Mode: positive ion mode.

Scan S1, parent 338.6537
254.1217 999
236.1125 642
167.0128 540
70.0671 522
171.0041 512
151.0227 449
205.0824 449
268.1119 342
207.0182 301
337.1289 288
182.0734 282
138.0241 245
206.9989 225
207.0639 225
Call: Formula: undetermined. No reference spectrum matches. Retention 12.0 min.

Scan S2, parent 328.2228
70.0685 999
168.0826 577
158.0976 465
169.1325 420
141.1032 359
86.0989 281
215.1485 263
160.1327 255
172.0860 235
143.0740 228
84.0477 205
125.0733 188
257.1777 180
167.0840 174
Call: Low-mass fragments fit 141.1032 C7H13N2O+. Formula: undetermined. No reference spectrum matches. Retention 12.0 min.

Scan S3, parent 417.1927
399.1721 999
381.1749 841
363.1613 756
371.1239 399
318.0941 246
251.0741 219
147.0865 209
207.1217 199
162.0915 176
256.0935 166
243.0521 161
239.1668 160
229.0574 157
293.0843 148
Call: Mass differences fit 2 H2O to 381.1749, 3 H2O to 363.1613. Formula: undetermined. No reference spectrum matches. Retention 12.0 min.

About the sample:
Source given for the study: vinegar
Acquired on: Agilent 5977B,  TripleTOF5600
Material: commercial vinegar
Dataset: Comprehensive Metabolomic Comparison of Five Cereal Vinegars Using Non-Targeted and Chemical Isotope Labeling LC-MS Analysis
